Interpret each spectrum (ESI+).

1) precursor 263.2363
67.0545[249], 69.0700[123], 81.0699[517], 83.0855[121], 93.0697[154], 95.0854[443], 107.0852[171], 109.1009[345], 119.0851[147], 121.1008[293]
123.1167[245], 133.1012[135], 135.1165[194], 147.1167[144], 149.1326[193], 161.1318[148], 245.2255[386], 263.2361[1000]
Composition C18H31O+; not identified further. Estimated probability 1.00. RT = 6.4 min.
Peaks:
- 263.2361 = C18H31O+ (precursor)
- 245.2255 = C18H29+ (H2O lost)
- 161.1318 = C12H17+
- 149.1326 = C11H17+
- 147.1167 = C11H15+
- 135.1165 = C10H15+
- 133.1012 = C10H13+
- 123.1167 = C9H15+
- 121.1008 = C9H13+
- 119.0851 = C9H11+
- 109.1009 = C8H13+
- 107.0852 = C8H11+
- 95.0854 = C7H11+
- 93.0697 = C7H9+
- 83.0855 = C6H11+
- 81.0699 = C6H9+
- 69.0700 = C5H9+
- 67.0545 = C5H7+

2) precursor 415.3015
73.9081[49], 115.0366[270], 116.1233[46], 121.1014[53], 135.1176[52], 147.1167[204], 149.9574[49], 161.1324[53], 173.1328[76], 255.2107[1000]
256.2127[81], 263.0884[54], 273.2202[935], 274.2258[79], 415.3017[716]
Tentative composition C21H44NaO6+. This scan alone may not settle the call. Estimated probability 0.69. RT = 6.5 min.
Peaks:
- 415.3017 = C21H44NaO6+ (precursor)
- 273.2202 = C19H29O+
- 173.1328 = C13H17+
- 161.1324 = C12H17+
- 147.1167 = C11H15+
- 135.1176 = C10H15+
- 121.1014 = C9H13+
- 115.0366 = C3H8NaO3+

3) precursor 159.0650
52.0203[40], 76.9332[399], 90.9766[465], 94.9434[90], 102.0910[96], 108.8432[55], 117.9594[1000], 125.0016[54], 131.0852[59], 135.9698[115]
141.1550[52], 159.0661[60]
Likely inorganic or metal-containing ion. Estimated probability 0.80. RT = 6.5 min

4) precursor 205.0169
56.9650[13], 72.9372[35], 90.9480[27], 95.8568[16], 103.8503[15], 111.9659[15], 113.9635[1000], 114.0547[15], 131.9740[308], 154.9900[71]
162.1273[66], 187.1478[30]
Likely inorganic or metal-containing ion. Estimated probability 0.80. RT = 6.6 min

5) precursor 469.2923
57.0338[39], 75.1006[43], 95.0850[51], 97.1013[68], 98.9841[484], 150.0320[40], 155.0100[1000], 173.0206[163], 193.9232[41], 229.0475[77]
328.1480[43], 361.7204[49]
A weak lead: LPG O-16:1, C22H45O8P, [M+H]+. Estimated probability 0.69. RT = 6.7 min.
Peaks:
- 229.0475 = C6H14O7P+
- 173.0206 = C3H10O6P+
- 155.0100 = C3H8O5P+
- 98.9841 = H4O4P+
- 97.1013 = C7H13+
- 95.0850 = C7H11+

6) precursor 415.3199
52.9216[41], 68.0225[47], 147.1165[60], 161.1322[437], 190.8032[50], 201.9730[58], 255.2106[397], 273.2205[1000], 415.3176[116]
C27H43O3+; most likely C27H42O3 as [M+H]+. No structure assigned. Estimated probability 0.76. RT = 6.7 min.
Peaks:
- 415.3176 = C27H43O3+ (precursor)
- 273.2205 = C19H29O+
- 255.2106 = C19H27+
- 161.1322 = C12H17+
- 147.1165 = C11H15+
Candidates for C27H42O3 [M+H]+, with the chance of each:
- 8% CC1COC23OC4CC5C6CCC7CC(O)CCC7(C)C6CCC5(C)C4C2(C)C3C1
- 7% CC1C=CC2(OC1)OC1CC3C4CCC5CC(O)CCC5(C)C4CCC3(C)C1C2C (in silico)
- 85% something else

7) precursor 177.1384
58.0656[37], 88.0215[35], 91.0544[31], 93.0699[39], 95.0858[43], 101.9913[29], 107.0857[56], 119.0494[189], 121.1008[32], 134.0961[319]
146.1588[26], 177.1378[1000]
C11H17N2+; most likely C11H16N2 as [M+H]+. No structure assigned. Estimated probability 0.88. RT = 6.7 min.
Peaks:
- 177.1378 = C11H17N2+ (precursor)
- 134.0961 = C9H12N+ (C2H5N lost)
- 121.1008 = C9H13+ (C2H4N2 lost)
- 107.0857 = C8H11+ (C3H6N2 lost)
- 95.0858 = C7H11+ (C4H6N2 lost)
- 93.0699 = C7H9+ (C4H8N2 lost)
- 91.0544 = C7H7+ (C4H10N2 lost)
- 58.0656 = C3H8N+
Candidates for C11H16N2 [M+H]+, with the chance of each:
- 10% 1-(3-Methylphenyl)piperazine, Cc1cccc(N2CCNCC2)c1
- 6% 1-(4-methylphenyl)piperazine, Cc1ccc(N2CCNCC2)cc1
- 4% Ortho-Methylphenylpiperazine, Cc1ccccc1N1CCNCC1
- 80% something else

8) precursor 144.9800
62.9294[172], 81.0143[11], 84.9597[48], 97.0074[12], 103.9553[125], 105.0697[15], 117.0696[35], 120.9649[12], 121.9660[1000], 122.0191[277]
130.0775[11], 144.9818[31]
Likely inorganic or metal-containing ion. Estimated probability 0.80. RT = 6.7 min

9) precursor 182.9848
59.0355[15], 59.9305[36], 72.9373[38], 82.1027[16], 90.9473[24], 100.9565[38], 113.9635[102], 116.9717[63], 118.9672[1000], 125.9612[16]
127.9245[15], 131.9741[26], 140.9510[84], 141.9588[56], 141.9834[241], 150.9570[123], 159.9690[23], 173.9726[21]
Likely inorganic or metal-containing ion. Estimated probability 0.80. RT = 6.8 min

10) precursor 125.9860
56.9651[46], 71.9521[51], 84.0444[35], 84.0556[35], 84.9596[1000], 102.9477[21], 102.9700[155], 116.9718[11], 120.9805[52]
Probably not a sample metabolite as such: calcium adduct ion, CaC3H4NO2+. Estimated probability 0.65. RT = 6.8 min

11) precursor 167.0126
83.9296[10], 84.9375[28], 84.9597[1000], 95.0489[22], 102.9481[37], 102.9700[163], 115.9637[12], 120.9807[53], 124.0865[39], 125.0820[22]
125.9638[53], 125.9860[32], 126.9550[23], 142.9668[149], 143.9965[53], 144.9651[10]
Likely inorganic or metal-containing ion. Estimated probability 0.80. RT = 6.9 min

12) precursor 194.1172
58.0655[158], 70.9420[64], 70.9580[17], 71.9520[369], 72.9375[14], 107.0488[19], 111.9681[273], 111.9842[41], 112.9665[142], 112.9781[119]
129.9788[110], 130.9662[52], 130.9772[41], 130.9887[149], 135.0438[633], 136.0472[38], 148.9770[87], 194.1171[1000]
C11H16NO2+; most likely C11H16NO2 as [M]+. No structure assigned. RT = 6.9 min

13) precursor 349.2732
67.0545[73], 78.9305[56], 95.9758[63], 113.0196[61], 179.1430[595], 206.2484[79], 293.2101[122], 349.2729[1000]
Tentative composition C22H37O3+. Estimated probability 0.83. RT = 7.0 min.
Peaks:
- 349.2729 = C22H37O3+ (precursor)
- 293.2101 = C18H29O3+ (C4H8 lost)
- 179.1430 = C12H19O+
- 67.0545 = C5H7+
Candidates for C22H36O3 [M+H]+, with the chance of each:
- 22% CCC1C2CC(C(=O)OC(C)(CC)C3CCC(=O)CC3)C(C2)C1CC
- 10% 12,15-Epoxy-13,14-dimethyleicosa-10,12,14-trienoic acid, CCCCCc1oc(C=CCCCCCCCCC(=O)O)c(C)c1C
- 9% CCC(C)(OC(=O)C1CC2CC1C(C)C2C(C)C)C1CCC(=O)CC1
- 8% CCC1C2CC(C(=O)OC(C)(C)C3CCC(C)CC3=O)C(C2)C1CC
- 51% something else

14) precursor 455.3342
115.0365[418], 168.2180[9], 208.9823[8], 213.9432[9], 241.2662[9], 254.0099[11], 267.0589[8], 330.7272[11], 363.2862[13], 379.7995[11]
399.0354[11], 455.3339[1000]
Tentative composition C24H48NaO6+. Estimated probability 0.78. RT = 7.0 min.
Peaks:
- 455.3339 = C24H48NaO6+ (precursor)
- 115.0365 = C3H8NaO3+

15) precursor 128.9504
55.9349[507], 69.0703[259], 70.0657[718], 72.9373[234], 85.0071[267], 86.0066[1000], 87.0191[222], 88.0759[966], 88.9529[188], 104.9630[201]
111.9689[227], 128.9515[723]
Probably not a sample metabolite as such: iron adduct ion, FeC2H3NO2+. This scan alone may not settle the call. Estimated probability 0.95. RT = 7.0 min

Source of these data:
Sample origin: Rattus
Mass spectrometer: Q Exactive
Preparation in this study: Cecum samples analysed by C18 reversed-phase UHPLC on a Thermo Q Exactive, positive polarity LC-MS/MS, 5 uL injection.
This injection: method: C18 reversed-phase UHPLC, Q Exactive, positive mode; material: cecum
Dataset: SEED - Rat Cecum
